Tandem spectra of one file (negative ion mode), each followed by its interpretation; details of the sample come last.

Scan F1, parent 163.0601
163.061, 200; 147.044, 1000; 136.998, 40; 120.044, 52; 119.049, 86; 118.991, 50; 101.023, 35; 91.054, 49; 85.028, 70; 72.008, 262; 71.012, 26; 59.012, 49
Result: Ion formula C6H11O5-; adduct and structure open. Some main peaks are unassigned, so the spectrum may be mixed. The spectrum may be mixed. Elutes at 9.7 min. Energy setting: 30.

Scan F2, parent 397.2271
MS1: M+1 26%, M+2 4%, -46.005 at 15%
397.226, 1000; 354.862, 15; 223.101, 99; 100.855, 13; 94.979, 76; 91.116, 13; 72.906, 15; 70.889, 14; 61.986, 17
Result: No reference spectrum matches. Formula candidates: C19H33N4O3S- (score 0.09, explains 55%). Elutes at 11.4 min. Energy setting: 30.

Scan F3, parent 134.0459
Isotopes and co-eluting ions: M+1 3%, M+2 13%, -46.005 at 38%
134.046, 1000 <C5H4N5- (precursor)>; 115.919, 13; 115.003, 11; 107.035, 79 <C4H3N4- loss of HCN>; 92.024, 548 <C4H2N3- loss of CH2N2>; 90.008, 22; 71.012, 11
Result: Tentative composition C5H4N5-. This scan alone may not settle the call. Confidence 0.89. Elutes at 10.0 min. Energy setting: 30.

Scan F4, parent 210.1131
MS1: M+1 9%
210.112, 28 <C11H16NO3- (precursor)>; 167.060, 28; 153.055, 37; 124.039, 71 <C6H6NO2- loss of C5H10O>; 74.023, 1000 <C2H4NO2->
Result: Likely formula C11H17NO3 ([M-H]-, ion C11H16NO3-). Likely class: Carboxylic acids and derivatives. Confidence 0.74. Elutes at 8.5 min. Energy setting: 30.

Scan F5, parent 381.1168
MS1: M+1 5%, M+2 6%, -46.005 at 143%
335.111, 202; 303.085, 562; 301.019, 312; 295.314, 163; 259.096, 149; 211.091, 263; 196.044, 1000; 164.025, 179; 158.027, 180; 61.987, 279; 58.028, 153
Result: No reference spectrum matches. Formula candidates: C12H22N4O8P- (score 0.27, explains 83%). Mass differences fit CH2O2 to 335.111. Low-mass fragments fit 58.028 C2H4NO-. Elutes at 10.1 min. Energy setting: 30.

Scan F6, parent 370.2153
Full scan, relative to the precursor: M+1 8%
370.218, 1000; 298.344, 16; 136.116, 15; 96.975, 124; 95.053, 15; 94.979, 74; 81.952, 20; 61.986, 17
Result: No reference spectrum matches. Formula candidates: C18H32N3O3S- (score 0.16, explains 60%). Elutes at 11.5 min. Energy setting: 30.

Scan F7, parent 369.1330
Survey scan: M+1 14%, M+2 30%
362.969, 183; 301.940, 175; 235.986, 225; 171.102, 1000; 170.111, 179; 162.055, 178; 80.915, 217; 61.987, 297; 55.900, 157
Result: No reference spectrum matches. Formula: undetermined. Elutes at 8.5 min. Energy setting: 30.

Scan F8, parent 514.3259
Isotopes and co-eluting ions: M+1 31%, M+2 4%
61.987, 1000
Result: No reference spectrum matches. Formula candidates: C29H44N3O5- (score 0.18, explains 72%). Elutes at 8.3 min. Energy setting: 30.

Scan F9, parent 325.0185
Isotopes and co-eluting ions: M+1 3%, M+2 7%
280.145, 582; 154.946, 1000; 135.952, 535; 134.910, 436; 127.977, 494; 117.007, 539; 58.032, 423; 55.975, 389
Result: Reads as inorganic or metal-containing ion. Confidence 0.65. Elutes at 9.1 min. Energy setting: 30.

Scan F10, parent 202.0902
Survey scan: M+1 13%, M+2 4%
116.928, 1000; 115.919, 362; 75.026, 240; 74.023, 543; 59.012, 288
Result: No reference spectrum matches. Formula: undetermined. Low-mass fragments fit 74.023 C2H4NO2-, 59.012 C2H3O2-. Often a marker: 74.023 (glycinate); isomers are possible. Elutes at 8.9 min. Energy setting: 30.

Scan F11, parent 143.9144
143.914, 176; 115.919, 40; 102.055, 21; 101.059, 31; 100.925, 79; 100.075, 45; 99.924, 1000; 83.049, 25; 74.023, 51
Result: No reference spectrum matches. Formula: undetermined. Mass differences fit CO2 to 99.924. The spectrum may be mixed. Elutes at 8.1 min. Energy setting: 30.

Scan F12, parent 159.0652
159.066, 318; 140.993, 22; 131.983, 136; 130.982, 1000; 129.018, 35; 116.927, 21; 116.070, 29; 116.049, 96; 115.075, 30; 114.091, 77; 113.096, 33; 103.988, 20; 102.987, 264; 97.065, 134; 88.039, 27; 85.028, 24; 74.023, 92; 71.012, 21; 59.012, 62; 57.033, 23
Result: Tentative composition C7H11O4-. Some main peaks are unassigned, so the spectrum may be mixed. The spectrum may be mixed. Elutes at 10.7 min. Energy setting: 30.

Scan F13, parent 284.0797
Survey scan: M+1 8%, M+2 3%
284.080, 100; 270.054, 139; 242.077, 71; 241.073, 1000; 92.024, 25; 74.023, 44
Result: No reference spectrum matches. Formula candidates: C9H18NO7S- (score 0.31, explains 70%). Mass differences fit HNCO to 241.073. Elutes at 8.2 min. Energy setting: 30.

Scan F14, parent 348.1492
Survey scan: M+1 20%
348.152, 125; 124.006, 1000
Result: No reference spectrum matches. Formula candidates: C15H26NO6S- (score 0.13, explains 76%). Elutes at 8.7 min. Energy setting: 30.

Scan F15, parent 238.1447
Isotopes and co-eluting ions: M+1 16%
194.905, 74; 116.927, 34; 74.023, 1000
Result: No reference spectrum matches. Formula candidates: C13H20NO3- (score 0.69, explains 54%). If right, neutral C13H21NO3, [M-H]-. Low-mass fragments fit 74.023 C2H4NO2-. Often a marker: 74.023 (glycinate); isomers are possible. Elutes at 9.7 min. Energy setting: 30.

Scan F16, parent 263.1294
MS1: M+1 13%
263.131, 62; 219.139, 44 <C14H19O2- loss of CO2>; 190.094, 42; 189.091, 1000 <C12H13O2- loss of C3H6O2>; 176.142, 32; 111.080, 51 <C7H11O->; 73.028, 258 <C3H5O2->; 53.958, 24; 51.081, 22
Result: Ion formula C15H19O4-; adduct and structure open. This scan alone may not settle the call. Confidence 0.94. Elutes at 8.4 min. Energy setting: 30.

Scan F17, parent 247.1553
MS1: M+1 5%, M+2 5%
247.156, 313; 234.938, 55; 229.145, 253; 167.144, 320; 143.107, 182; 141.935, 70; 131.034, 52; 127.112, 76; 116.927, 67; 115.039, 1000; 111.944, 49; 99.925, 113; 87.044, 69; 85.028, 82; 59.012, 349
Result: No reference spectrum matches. Formula candidates: C12H23O5- (score 0.85, explains 76%). If right, neutral C12H24O5, [M-H]-. Under C12H23O5-: fragments: 229.145 C12H21O4-, 167.144 C11H19O-, 143.107 C8H15O2-, 131.034 C5H7O4-, 127.112 C8H15O-, 115.039 C5H7O3-, 87.044 C4H7O2-, 85.028 C4H5O2-, 59.012 C2H3O2-. Mass differences fit H2O to 229.145. Elutes at 8.4 min. Energy setting: 30.

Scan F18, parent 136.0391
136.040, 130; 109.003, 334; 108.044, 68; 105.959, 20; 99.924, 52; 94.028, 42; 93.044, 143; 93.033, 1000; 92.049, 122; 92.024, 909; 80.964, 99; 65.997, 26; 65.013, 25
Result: Likely formula C7H7NO2 ([M-H]-, ion C7H6NO2-). The spectrum may be mixed. Elutes at 9.7 min. Energy setting: 30.

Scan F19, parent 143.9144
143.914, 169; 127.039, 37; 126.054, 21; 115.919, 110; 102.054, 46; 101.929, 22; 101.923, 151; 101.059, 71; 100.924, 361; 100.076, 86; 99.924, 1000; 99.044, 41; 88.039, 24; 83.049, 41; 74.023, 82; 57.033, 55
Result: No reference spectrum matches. Formula: undetermined. Mass differences fit CO2 to 99.924. The spectrum may be mixed. Elutes at 9.8 min. Energy setting: 30.

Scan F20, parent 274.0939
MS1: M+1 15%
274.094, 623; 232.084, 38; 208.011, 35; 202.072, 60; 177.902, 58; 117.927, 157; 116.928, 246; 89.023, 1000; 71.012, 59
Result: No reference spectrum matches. Formula candidates: C11H16NO7- (score 0.09, explains 49%). Low-mass fragments fit 89.023 C3H5O3-, 71.012 C3H3O2-. Often a marker: 89.023 (lactate); isomers are possible. Elutes at 11.4 min. Energy setting: 30.

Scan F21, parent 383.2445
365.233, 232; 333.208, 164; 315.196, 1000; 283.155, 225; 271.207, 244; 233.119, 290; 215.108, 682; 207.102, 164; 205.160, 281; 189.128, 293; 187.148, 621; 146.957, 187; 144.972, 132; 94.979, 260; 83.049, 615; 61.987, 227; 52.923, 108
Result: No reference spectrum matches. Formula candidates: C22H31N4O2- (score 0.37, explains 77%); C20H36N2O3P- (score 0.09, explains 88%). The spectrum may be mixed. Elutes at 10.1 min. Energy setting: 30.

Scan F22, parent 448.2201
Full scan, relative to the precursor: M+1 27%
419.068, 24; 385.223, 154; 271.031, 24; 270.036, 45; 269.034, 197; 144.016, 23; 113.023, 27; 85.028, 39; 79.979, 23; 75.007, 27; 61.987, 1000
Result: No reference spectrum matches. Formula candidates: C20H34NO10- (score 0.13, explains 74%). Elutes at 11.5 min. Energy setting: 30.

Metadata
Species: Mus musculus
Acquired on: Thermo Q Exactive Orbitrap
Preparation in this study: 20 mg kidney homogenized in cold methanol with 2-chlorophenylalanine, filtered; HSS T3 reversed-phase UPLC, Q Exactive Orbitrap, positive and negative modes.
Strain: C57BL/6
Treatment: unilateral ischemia-reperfusion (UIR)
Time: day 21 after surgery
Material: kidney
Method: negative mode
Data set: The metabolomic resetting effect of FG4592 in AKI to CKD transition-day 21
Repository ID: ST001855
